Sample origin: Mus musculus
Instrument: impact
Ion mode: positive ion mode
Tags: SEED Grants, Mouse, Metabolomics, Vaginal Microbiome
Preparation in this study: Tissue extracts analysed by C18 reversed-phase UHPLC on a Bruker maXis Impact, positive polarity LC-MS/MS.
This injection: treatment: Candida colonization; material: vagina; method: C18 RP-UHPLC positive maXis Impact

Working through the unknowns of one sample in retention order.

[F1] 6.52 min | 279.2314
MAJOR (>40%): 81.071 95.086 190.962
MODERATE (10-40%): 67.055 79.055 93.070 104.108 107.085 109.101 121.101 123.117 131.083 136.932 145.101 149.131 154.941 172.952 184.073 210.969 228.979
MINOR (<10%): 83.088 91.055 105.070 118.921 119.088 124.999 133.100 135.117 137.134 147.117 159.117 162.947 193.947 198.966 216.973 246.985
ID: Composition C18H31O2+; not identified further.

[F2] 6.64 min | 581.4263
MAJOR (>40%): 157.122 [C9H17O2+]
MODERATE (10-40%): 99.081 [C6H11O+] 115.076 [C6H11O2+] 158.127 184.073 [C9H12O4+•]
MINOR (<10%): 81.071 117.091 [C6H13O2+] 175.132 [C9H19O3+] 215.161 242.284 283.262 [C18H35O2+] 359.186 504.297 556.335 578.359
ID: Best ion formula, uncertain: C30H61O10+.

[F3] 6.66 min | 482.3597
MAJOR (>40%): 104.107 [C5H14NO+] 124.999 [C2H6O4P+] 184.073 [C5H15NO4P+] 480.345
MODERATE (10-40%): 86.097 [C5H12N+] 181.026 [C5H10O5P+] 240.098 [C8H19NO5P+] 283.263 [C18H35O2+] 482.360 [precursor]
MINOR (<10%): 185.075 339.289 [C21H39O3+]
ID: Likely the lipid LPC O-16:0 (C24H52NO6P, [M+H]+).

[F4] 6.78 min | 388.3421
MAJOR (>40%): 132.102 [C6H14NO2+] 283.263 [C18H35O2+]
MODERATE (10-40%): 114.090 [C6H12NO+] 284.266 388.342 [precursor]
MINOR (<10%): 88.076 [C4H10NO+] 133.104 150.113 [C6H16NO3+]
ID: [M+H]+ of C22H45NO4; probably 2-[bis(2-hydroxyethyl)amino]ethyl hexadecanoate, CCCCCCCCCCCCCCCC(=O)OCCN(CCO)CCO or a near isomer.
Ranked candidates for C22H45NO4 [M+H]+: 2-[bis(2-hydroxyethyl)amino]ethyl hexadecanoate, CCCCCCCCCCCCCCCC(=O)OCCN(CCO)CCO (0.71); something else (0.29)

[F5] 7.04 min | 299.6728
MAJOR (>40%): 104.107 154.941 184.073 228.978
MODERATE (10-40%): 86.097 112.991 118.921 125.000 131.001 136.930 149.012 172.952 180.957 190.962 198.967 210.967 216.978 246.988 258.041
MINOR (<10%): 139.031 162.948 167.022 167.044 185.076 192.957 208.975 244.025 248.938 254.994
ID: By mass alone: 86.097 C5H12N+.

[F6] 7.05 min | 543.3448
MAJOR (>40%): 104.107 [C5H14NO+] 487.280 [C20H44N2O9P+]
MODERATE (10-40%): 146.981 341.305 488.282
MINOR (<10%): 86.097 [C5H12N+] 184.073 [C5H15NO4P+] 477.228 506.361 513.809 543.345 [precursor]
ID: Tentatively the lipid LPS 18:0 (C24H48NO9P, [M+NH4]+). This ion alone may not settle the call.

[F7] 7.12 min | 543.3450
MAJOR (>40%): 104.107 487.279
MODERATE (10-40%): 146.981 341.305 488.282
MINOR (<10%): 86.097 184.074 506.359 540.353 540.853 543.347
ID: Precursor loses C4H8 to 487.279. By mass alone: 104.107 C5H14NO+, 86.097 C5H12N+.

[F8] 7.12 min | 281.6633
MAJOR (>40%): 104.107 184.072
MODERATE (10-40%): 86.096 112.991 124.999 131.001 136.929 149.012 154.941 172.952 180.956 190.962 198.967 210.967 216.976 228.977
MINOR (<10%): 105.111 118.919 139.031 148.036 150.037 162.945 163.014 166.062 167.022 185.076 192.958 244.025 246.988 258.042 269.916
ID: Reads as inorganic or metal-containing ion. This scan alone may not settle the call.

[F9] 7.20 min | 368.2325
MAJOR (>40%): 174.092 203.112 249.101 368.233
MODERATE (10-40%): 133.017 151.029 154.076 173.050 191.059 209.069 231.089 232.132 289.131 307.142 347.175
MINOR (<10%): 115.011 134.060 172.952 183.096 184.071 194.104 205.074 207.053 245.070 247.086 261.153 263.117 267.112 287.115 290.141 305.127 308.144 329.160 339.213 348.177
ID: Likely calcium adduct ion: CaC15H38NO6+.

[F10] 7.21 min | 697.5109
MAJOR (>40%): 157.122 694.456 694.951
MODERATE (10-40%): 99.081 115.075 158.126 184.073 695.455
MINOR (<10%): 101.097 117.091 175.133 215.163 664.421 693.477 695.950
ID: By mass alone: 117.091 C6H13O2+, 99.081 C6H11O+.

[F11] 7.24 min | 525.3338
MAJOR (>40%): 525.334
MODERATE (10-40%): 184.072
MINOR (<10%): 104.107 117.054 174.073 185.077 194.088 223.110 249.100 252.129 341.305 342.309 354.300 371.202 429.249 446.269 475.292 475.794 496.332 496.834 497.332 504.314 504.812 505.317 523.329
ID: By mass alone: 117.054 C5H9O3+, 104.107 C5H14NO+.

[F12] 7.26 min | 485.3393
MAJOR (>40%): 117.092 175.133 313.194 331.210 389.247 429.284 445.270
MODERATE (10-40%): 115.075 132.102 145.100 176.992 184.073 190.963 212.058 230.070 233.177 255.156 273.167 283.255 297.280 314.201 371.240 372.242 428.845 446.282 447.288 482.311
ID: By mass alone: 145.100 C11H13+, 132.102 C6H14NO2+.

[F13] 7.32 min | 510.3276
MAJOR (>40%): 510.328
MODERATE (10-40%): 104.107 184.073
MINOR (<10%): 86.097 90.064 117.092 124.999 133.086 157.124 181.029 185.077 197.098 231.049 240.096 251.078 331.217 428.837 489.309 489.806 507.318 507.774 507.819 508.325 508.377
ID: By mass alone: 133.086 C6H13O3+, 104.107 C5H14NO+, 86.097 C5H12N+.

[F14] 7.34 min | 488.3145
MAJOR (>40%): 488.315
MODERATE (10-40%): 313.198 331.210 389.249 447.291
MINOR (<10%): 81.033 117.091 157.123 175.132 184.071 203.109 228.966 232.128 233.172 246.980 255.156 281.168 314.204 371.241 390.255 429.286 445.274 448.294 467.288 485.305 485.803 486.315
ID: By mass alone: 157.123 C9H17O2+, 117.091 C6H13O2+.

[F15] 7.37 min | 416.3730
MAJOR (>40%): 132.101 [C6H14NO2+] 311.294 [C20H39O2+]
MODERATE (10-40%): 312.298 416.374 [precursor]
MINOR (<10%): 88.075 [C4H10NO+] 114.090 [C6H12NO+] 133.104 150.112 [C6H16NO3+]
ID: Tentatively CCCCCCCCCCCCCCCCCC(=O)OCCN(CCO)CCO or a related isomer (C24H49NO4, [M+H]+). Class: Fatty Acyls.
Ranked candidates for C24H49NO4 [M+H]+: CCCCCCCCCCCCCCCCCC(=O)OCCN(CCO)CCO (0.62); something else (0.38)

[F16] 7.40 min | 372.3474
MAJOR (>40%): 88.077 [C4H10NO+] 311.293 [C20H39O2+]
MODERATE (10-40%): 106.085 [C4H12NO2+] 312.297 372.346 [precursor]
MINOR (<10%): 70.065 [C4H8N+] 86.097 184.073 229.036 313.303
ID: Tentatively N,N-bis(2-hydroxyethyl)octadecanamide, CCCCCCCCCCCCCCCCCC(=O)N(CCO)CCO or a related isomer (C22H45NO3, [M+H]+).
Ranked candidates for C22H45NO3 [M+H]+: N,N-bis(2-hydroxyethyl)octadecanamide, CCCCCCCCCCCCCCCCCC(=O)N(CCO)CCO (0.35); 2-(2-hydroxyethylamino)ethyl octadecanoate, CCCCCCCCCCCCCCCCCC(=O)OCCNCCO (0.04); something else (0.61)
